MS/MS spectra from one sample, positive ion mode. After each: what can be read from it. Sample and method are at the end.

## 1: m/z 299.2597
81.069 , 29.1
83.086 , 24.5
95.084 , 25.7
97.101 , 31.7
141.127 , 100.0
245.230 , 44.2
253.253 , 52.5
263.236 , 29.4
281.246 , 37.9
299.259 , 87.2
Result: Ion C18H35O3+, likely [M+H]+ of C18H34O3; structure open. Retention time: 5.2 min.
Assigned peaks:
  81.069: C6H9+
  83.086: C6H11+
  97.101: C7H13+
  141.127: C9H17O+ loss of C9H18O2
  253.253: C17H33O+ loss of CH2O2
  299.259: C18H35O3+ (precursor)
Structure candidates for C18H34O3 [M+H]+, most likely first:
  10-Oxooctadecanoic acid, CCCCCCCCC(=O)CCCCCCCCC(=O)O: 0.26
  FA 18:1+1O, CCCCCCCCC1OC1CCCCCCCC(=O)O: 0.05
  not listed: 0.69

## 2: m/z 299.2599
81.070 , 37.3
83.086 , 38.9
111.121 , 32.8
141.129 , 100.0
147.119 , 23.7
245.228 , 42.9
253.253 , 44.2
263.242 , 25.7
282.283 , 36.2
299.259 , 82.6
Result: Best ion formula, uncertain: C18H35O3+. A better scan would help confirm this. Retention time: 5.2 min.

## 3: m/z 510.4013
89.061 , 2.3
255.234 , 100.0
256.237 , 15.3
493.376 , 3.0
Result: [M+NH4]+ of C26H52O8; a weak lead is CCCCCCCCCCCCCC(=O)OCCOCCOCCOCCOCCOCCO or something close to it. Class: Fatty Acyls. Retention time: 5.2 min.
Assigned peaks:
  255.234: C16H31O2+
Structure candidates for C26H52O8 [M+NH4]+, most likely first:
  CCCCCCCCCCCCCC(=O)OCCOCCOCCOCCOCCOCCO: 0.60
  not listed: 0.40

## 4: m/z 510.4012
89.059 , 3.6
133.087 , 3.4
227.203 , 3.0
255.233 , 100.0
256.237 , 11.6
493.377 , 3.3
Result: [M+NH4]+ of C26H52O8; a weak lead is CCCCCCCCCCCCCC(=O)OCCOCCOCCOCCOCCOCCO or something close to it. Class: Fatty Acyls. Retention time: 5.3 min.
Assigned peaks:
  255.233: C16H31O2+
Structure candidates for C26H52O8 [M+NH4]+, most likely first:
  CCCCCCCCCCCCCC(=O)OCCOCCOCCOCCOCCOCCO: 0.60
  not listed: 0.40

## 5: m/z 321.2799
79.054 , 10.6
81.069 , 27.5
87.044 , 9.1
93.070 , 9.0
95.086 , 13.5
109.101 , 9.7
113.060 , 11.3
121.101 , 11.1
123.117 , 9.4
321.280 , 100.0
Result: Tentatively the lipid FA 21:3 (C21H36O2, [M+H]+). Retention time: 5.3 min.
Assigned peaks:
  79.054: C6H7+
  81.069: C6H9+
  87.044: C4H7O2+
  93.070: C7H9+
  95.086: C7H11+
  109.101: C8H13+
  113.060: C6H9O2+
  121.101: C9H13+
  123.117: C9H15+ loss of C12H22O2
  321.280: C21H37O2+ (precursor)

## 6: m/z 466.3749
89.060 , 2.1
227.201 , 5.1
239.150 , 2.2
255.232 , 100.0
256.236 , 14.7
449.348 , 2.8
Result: [M+NH4]+ of C24H48O7; a weak lead is CCCCCCCCCCCCCC(=O)OCCOCCOCCOCCOCCO or something close to it. Class: Fatty Acyls. Retention time: 5.3 min.
Assigned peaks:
  227.201: C14H27O2+
  255.232: C16H31O2+
Structure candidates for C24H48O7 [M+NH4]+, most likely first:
  CCCCCCCCCCCCCC(=O)OCCOCCOCCOCCOCCO: 0.67
  not listed: 0.33

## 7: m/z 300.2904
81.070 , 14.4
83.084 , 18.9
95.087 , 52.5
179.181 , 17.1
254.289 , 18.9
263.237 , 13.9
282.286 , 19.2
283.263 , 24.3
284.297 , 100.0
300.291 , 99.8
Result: Ion formula C18H38NO2+; adduct and structure open. Retention time: 5.4 min.

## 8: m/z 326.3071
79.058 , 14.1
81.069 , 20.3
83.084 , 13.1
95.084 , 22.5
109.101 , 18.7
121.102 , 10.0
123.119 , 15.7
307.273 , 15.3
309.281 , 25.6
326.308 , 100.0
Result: Best ion formula, uncertain: C20H40NO2+. A better scan would help confirm this. Retention time: 5.5 min.

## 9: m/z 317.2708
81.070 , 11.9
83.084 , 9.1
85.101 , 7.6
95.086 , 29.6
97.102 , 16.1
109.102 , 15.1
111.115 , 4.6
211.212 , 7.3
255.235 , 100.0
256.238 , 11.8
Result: Best ion formula, uncertain: C18H37O4+. This ion alone may not settle the call. Much of the strong signal is not assigned to this ion. Retention time: 5.6 min.

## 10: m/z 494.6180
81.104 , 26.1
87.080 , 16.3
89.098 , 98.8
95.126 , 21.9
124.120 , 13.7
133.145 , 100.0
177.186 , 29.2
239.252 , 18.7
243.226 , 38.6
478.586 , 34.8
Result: Low-mass fragments fit 133.145 C5H17N4+. Retention time: 6.0 min.

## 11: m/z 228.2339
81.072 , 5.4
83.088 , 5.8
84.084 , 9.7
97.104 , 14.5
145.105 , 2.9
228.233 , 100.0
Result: Best ion formula, uncertain: C14H30NO+. A better scan would help confirm this. Retention time: 6.1 min.

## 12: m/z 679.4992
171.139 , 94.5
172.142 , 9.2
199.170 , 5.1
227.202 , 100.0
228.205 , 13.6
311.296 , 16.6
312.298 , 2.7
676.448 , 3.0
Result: Likely CCCCCCCCCCCC(=O)OCCOCCOCCOCCOCCOCCOCCOCCOC(=O)CCCCCCC or a close isomer (C36H70O11, [M+H]+). Retention time: 6.5 min.
Assigned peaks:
  171.139: C10H19O2+
  199.170: C12H23O2+
  227.202: C14H27O2+
  311.296: C20H39O2+
Structure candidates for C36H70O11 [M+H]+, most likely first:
  CCCCCCCCCCCC(=O)OCCOCCOCCOCCOCCOCCOCCOCCOC(=O)CCCCCCC: 0.74
  not listed: 0.26

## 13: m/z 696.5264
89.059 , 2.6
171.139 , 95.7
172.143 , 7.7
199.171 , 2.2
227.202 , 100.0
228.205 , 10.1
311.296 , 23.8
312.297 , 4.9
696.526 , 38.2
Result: [M+NH4]+ of C36H70O11; a weak lead is CCCCCCCCCCCC(=O)OCCOCCOCCOCCOCCOCCOCCOCCOC(=O)CCCCCCC or something close to it. Class: Fatty Acyls. Retention time: 6.5 min.
Assigned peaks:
  171.139: C10H19O2+
  227.202: C14H27O2+
  311.296: C20H39O2+
  696.526: C36H74NO11+ (precursor)
Structure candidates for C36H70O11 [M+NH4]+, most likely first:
  CCCCCCCCCCCC(=O)OCCOCCOCCOCCOCCOCCOCCOCCOC(=O)CCCCCCC: 0.57
  CCCCCCCCCCCC(=O)OCCOCCOCCOCCOCCOCCOCCOCCOC(=O)C(CC)CCCC: 0.13
  not listed: 0.30

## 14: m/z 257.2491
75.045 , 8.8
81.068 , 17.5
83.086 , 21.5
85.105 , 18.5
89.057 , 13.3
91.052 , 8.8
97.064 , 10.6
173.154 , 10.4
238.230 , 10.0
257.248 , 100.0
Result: Best ion formula, uncertain: C16H33O2+. Retention time: 6.6 min.

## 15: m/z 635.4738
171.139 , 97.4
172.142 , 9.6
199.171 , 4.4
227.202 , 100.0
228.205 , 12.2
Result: [M+H]+ of C34H66O10; a weak lead is CCCCCCCCCCCC(=O)OCCOCCOCCOCCOCCOCCOCCOC(=O)CCCCCCC or something close to it. Retention time: 6.6 min.
Assigned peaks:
  171.139: C10H19O2+
  199.171: C12H23O2+
  227.202: C14H27O2+
Structure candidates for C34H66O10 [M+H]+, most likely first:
  CCCCCCCCCCCC(=O)OCCOCCOCCOCCOCCOCCOCCOC(=O)CCCCCCC: 0.69
  not listed: 0.31

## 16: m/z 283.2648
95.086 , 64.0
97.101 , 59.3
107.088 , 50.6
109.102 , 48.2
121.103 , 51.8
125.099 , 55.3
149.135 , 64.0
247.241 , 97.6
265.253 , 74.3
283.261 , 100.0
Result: Low-mass fragments fit 109.102 C8H13+, 97.101 C7H13+, 95.086 C7H11+. Retention time: 6.7 min.

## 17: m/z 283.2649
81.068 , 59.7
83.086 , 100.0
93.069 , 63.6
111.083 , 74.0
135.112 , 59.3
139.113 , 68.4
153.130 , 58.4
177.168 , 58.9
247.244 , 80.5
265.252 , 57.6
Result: Ion formula C18H35O2+; adduct and structure open. May be an in-source fragment. Retention time: 6.7 min.

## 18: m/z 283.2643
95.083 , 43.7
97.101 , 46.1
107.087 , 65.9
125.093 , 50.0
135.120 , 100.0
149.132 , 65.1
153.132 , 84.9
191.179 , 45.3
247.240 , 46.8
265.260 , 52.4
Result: Ion formula C18H35O2+; adduct and structure open. Much of the strong signal is not assigned to this ion. Retention time: 6.7 min.

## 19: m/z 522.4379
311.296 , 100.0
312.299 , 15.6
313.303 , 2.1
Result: Ion formula C28H60NO7+; adduct and structure open. Much of the strong signal is not assigned to this ion. Retention time: 6.7 min.

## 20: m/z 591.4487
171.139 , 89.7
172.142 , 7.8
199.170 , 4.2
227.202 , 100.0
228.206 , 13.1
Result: Likely CCCCCCCCCCCC(=O)OCCOCCOCCOCCOCCOCCOC(=O)CCCCCCC or a close isomer (C32H62O9, [M+H]+). Retention time: 6.7 min.
Assigned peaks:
  171.139: C10H19O2+
  199.170: C12H23O2+
  227.202: C14H27O2+
Structure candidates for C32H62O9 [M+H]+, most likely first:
  CCCCCCCCCCCC(=O)OCCOCCOCCOCCOCCOCCOC(=O)CCCCCCC: 0.73
  CCCCCCCCCCCC(=O)OCCOCCOCCOCCOCCOCCOC(=O)C(CC)CCCC: 0.03
  not listed: 0.24

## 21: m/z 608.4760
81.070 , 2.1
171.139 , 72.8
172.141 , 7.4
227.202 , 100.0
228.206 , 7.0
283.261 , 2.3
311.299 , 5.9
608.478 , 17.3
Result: [M+NH4]+ of C32H62O9; a weak lead is CCCCCCCCCCCC(=O)OCCOCCOCCOCCOCCOCCOC(=O)CCCCCCC or something close to it. Class: Glycerolipids. Retention time: 6.8 min.
Assigned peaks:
  171.139: C10H19O2+
  227.202: C14H27O2+
  608.478: C32H66NO9+ (precursor)
Structure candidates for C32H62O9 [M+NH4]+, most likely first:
  CCCCCCCCCCCC(=O)OCCOCCOCCOCCOCCOCCOC(=O)CCCCCCC: 0.63
  CCCCCCCCCCCC(=O)OCCOCCOCCOCCOCCOCCOC(=O)C(CC)CCCC: 0.04
  not listed: 0.33

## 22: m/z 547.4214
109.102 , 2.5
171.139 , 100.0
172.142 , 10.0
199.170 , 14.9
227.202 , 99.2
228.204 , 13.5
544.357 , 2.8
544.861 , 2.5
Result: [M+H]+ of C30H58O8; a weak lead is CCCCCCCCCCCC(=O)OCCOCCOCCOCCOCCOC(=O)CCCCCCC or something close to it. Class: Glycerolipids. Retention time: 6.9 min.
Assigned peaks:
  171.139: C10H19O2+
  199.170: C12H23O2+
  227.202: C14H27O2+
Structure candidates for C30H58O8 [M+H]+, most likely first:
  CCCCCCCCCCCC(=O)OCCOCCOCCOCCOCCOC(=O)CCCCCCC: 0.70
  CCCCCCCCCCCC(=O)OCCOCCOCCOCCOCCOC(=O)C(CC)CCCC: 0.08
  not listed: 0.22

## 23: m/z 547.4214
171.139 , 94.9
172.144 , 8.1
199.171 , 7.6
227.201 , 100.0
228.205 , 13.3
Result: [M+H]+ of C30H58O8; a weak lead is CCCCCCCCCCCC(=O)OCCOCCOCCOCCOCCOC(=O)CCCCCCC or something close to it. Class: Glycerolipids. Retention time: 6.9 min.
Assigned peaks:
  171.139: C10H19O2+
  227.201: C14H27O2+
Structure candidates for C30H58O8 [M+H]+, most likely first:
  CCCCCCCCCCCC(=O)OCCOCCOCCOCCOCCOC(=O)CCCCCCC: 0.70
  CCCCCCCCCCCC(=O)OCCOCCOCCOCCOCCOC(=O)C(CC)CCCC: 0.08
  not listed: 0.22

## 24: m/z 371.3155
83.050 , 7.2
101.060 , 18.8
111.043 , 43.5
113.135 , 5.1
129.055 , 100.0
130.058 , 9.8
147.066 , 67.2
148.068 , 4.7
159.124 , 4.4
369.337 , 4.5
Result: [M+H]+ of C22H42O4, probably Di(2-ethylhexyl) adipate, CCCCC(CC)COC(=O)CCCCC(=O)OCC(CC)CCCC. Class: Fatty Acyls. Retention time: 7.2 min.
Assigned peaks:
  83.050: C5H7O+
  101.060: C5H9O2+
  129.055: C6H9O3+
  147.066: C6H11O4+
Structure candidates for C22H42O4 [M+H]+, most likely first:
  Di(2-ethylhexyl) adipate, CCCCC(CC)COC(=O)CCCCC(=O)OCC(CC)CCCC: 0.83
  not listed: 0.17

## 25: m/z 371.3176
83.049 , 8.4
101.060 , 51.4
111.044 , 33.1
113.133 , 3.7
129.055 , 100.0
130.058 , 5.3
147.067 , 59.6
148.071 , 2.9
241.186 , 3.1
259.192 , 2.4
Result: [M+H]+ of C22H42O4, probably Di(2-ethylhexyl) adipate, CCCCC(CC)COC(=O)CCCCC(=O)OCC(CC)CCCC. Class: Fatty Acyls. Retention time: 7.2 min.
Assigned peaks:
  83.049: C5H7O+
  101.060: C5H9O2+
  111.044: C6H7O2+
  129.055: C6H9O3+
Structure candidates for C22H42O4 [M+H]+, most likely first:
  Di(2-ethylhexyl) adipate, CCCCC(CC)COC(=O)CCCCC(=O)OCC(CC)CCCC: 0.85
  not listed: 0.15

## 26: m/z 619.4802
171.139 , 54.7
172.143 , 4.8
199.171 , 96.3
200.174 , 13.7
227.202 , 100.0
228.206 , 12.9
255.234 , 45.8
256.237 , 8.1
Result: Best ion formula, uncertain: C34H67O9+. This ion alone may not settle the call. Retention time: 7.3 min.
Assigned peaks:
  171.139: C10H19O2+
  199.171: C12H23O2+
  227.202: C14H27O2+
  255.234: C16H31O2+

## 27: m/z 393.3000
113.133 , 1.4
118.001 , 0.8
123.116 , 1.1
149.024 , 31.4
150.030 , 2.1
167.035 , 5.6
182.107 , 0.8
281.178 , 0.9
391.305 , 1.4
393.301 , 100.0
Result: Ion C22H42NaO4+, likely [M+Na]+ of C22H42O4; structure open. Retention time: 7.3 min.

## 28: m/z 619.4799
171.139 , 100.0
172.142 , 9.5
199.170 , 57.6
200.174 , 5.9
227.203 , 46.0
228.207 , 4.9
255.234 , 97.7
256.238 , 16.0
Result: Best ion formula, uncertain: C34H67O9+. This ion alone may not settle the call. Retention time: 7.3 min.
Assigned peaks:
  171.139: C10H19O2+
  199.170: C12H23O2+
  227.203: C14H27O2+
  255.234: C16H31O2+

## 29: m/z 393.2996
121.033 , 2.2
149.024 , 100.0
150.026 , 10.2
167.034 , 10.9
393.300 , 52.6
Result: Best ion formula, uncertain: C22H42NaO4+. A better scan would help confirm this. Retention time: 7.3 min.

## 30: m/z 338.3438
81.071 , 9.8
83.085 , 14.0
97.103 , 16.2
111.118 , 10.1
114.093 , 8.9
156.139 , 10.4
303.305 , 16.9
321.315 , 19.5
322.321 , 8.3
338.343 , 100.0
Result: Probably FA 22:1 amide, C22H43NO, as [M+H]+. Retention time: 7.4 min.

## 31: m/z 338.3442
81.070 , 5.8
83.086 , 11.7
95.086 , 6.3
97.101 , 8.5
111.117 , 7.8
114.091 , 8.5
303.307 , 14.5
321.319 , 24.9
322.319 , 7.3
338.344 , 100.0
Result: Tentatively the lipid FA 22:1 amide (C22H43NO, [M+H]+). Retention time: 7.4 min.
Assigned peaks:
  81.070: C6H9+
  83.086: C6H11+
  95.086: C7H11+
  97.101: C7H13+
  111.117: C8H15+
  114.091: C6H12NO+
  338.344: C22H44NO+ (precursor)

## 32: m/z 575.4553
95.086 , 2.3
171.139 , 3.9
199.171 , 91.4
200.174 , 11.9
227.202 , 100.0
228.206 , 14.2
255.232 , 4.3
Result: Likely CCCCCCCCCCCC(=O)OCCOCCOCCOCCOCCOC(=O)CCCCCCCCC or a close isomer (C32H62O8, [M+H]+). Class: Glycerolipids. Retention time: 7.4 min.
Assigned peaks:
  199.171: C12H23O2+
  227.202: C14H27O2+
  255.232: C16H31O2+
Structure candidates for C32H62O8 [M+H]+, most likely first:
  CCCCCCCCCCCC(=O)OCCOCCOCCOCCOCCOC(=O)CCCCCCCCC: 0.71
  not listed: 0.29

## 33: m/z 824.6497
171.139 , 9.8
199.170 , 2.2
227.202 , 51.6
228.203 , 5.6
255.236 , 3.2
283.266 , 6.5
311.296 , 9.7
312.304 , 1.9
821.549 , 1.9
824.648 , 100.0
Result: Ion C44H90NO12+, likely [M+NH4]+ of C44H86O12; structure open. Retention time: 7.4 min.
Assigned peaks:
  171.139: C10H19O2+
  199.170: C12H23O2+
  227.202: C14H27O2+
  311.296: C20H39O2+
  824.648: C44H90NO12+ (precursor)
Structure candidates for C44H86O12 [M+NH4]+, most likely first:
  CCCCCCCCCCCCCC(=O)OCCOCCOCCOCCOCCOCCOCCOCCOCCOC(=O)CCCCCCCCCCC (in silico): 0.19
  not listed: 0.81

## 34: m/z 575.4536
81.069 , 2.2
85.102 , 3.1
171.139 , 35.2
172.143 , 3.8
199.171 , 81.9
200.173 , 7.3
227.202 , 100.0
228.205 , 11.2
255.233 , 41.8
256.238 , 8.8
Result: Best ion formula, uncertain: C32H63O8+. Retention time: 7.4 min.
Assigned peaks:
  171.139: C10H19O2+
  199.171: C12H23O2+
  227.202: C14H27O2+
  255.233: C16H31O2+
Structure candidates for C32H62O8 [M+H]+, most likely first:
  CCCCCCCCCCCCCC(=O)OCCOCCOCCOCCOCCOC(=O)CCCCCCC (in silico): 0.16
  not listed: 0.84

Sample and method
Organism: Homo sapiens
Instrument: maXis
Preparation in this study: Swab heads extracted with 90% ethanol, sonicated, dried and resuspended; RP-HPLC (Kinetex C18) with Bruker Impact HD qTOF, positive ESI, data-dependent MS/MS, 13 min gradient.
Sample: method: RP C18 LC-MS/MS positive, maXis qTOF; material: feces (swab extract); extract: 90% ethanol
Study: AMG 500 antibiotics 09222016
Keywords: Fecal, American Gut, antibiotic
